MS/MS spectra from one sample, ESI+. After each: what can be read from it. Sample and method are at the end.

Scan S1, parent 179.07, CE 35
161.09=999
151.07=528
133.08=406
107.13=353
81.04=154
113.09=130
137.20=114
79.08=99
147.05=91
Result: Best ion formula, uncertain: C10H11O3+. The call may need more than this one scan. It comes off at 11.7 min.

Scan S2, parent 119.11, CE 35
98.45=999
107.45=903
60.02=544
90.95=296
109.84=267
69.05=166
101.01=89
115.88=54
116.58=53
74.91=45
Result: Best ion formula, uncertain: C6H15O2+. The call may need more than this one scan. It comes off at 15.3 min.

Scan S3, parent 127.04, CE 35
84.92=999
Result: Best ion formula, uncertain: C6H7O3+. The call may need more than this one scan. It comes off at 18.4 min.

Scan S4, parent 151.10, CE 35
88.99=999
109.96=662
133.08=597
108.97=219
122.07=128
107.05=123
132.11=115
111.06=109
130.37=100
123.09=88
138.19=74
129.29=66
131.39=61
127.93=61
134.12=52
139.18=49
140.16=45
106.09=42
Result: Best ion formula, uncertain: C6H15O4+. The call may need more than this one scan. It comes off at 19.3 min.

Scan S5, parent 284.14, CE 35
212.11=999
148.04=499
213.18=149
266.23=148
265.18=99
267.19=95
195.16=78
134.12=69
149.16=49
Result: Best ion formula, uncertain: C16H18N3O2+. The call may need more than this one scan. It comes off at 20.1 min.

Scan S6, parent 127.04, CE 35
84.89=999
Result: Best ion formula, uncertain: C6H7O3+. The call may need more than this one scan. It comes off at 16.6 min.

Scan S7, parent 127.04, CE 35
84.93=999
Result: Best ion formula, uncertain: C6H7O3+. The call may need more than this one scan. It comes off at 19.2 min.

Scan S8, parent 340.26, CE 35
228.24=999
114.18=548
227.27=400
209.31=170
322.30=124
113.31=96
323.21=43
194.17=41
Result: Best ion formula, uncertain: C18H34N3O3+. The call may need more than this one scan. It comes off at 20.9 min.

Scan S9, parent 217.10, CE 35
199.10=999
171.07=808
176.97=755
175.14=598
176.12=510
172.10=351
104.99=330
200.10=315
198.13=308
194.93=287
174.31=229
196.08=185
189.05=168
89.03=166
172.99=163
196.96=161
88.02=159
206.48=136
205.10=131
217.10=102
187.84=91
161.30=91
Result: Best ion formula, uncertain: C10H17O5+. The call may need more than this one scan. It comes off at 15.8 min.

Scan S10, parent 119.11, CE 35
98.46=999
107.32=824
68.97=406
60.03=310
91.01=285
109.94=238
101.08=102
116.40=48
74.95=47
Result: Best ion formula, uncertain: C6H15O2+. The call may need more than this one scan. It comes off at 14.7 min.

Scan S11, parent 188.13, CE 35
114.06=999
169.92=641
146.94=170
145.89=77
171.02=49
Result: Best ion formula, uncertain: C9H18NO3+. The call may need more than this one scan. The spectrum may be mixed. It comes off at 21.0 min.

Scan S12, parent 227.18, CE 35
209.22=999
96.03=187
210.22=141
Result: Best ion formula, uncertain: C12H23N2O2+. The call may need more than this one scan. It comes off at 18.9 min.

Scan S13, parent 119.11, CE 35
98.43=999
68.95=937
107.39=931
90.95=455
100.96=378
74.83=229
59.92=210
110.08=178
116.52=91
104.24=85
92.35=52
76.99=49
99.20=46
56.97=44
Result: Best ion formula, uncertain: C6H15O2+. The call may need more than this one scan. It comes off at 13.2 min.

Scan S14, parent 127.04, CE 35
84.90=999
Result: Best ion formula, uncertain: C6H7O3+. The call may need more than this one scan. It comes off at 14.8 min.

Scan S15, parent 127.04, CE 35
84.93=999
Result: Best ion formula, uncertain: C6H7O3+. The call may need more than this one scan. It comes off at 19.6 min.

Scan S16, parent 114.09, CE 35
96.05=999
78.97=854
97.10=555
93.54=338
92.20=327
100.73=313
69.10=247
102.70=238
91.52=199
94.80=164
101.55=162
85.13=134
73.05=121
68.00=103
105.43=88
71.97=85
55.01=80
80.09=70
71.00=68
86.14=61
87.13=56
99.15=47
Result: Best ion formula, uncertain: C6H12NO+. The call may need more than this one scan. It comes off at 19.7 min.

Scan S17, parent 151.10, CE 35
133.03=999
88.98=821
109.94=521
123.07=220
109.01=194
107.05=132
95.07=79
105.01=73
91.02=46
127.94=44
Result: Best ion formula, uncertain: C6H15O4+. The call may need more than this one scan. It comes off at 12.1 min.

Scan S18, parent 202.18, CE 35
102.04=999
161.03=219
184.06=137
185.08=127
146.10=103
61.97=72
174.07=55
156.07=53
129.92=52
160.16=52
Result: Best ion formula, uncertain: C11H24NO2+. The call may need more than this one scan. It comes off at 12.4 min.

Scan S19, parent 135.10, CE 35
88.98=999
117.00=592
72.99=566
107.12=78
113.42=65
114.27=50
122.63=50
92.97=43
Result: Best ion formula, uncertain: C6H15O3+. The call may need more than this one scan. It comes off at 18.1 min.

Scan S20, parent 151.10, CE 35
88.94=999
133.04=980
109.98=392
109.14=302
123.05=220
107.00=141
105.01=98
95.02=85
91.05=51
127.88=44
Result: Best ion formula, uncertain: C6H15O4+. The call may need more than this one scan. It comes off at 11.2 min.

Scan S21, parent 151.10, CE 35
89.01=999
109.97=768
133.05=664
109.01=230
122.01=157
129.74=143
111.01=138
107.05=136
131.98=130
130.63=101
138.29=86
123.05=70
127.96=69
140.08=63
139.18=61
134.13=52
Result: Best ion formula, uncertain: C6H15O4+. The call may need more than this one scan. It comes off at 17.8 min.

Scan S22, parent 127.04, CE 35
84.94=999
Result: Best ion formula, uncertain: C6H7O3+. The call may need more than this one scan. It comes off at 21.0 min.

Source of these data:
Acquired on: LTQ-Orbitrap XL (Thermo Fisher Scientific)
Run details: blank or medium control
Dataset: Medicago truncatula shoot metabolite analysis using stable isotopes
Repository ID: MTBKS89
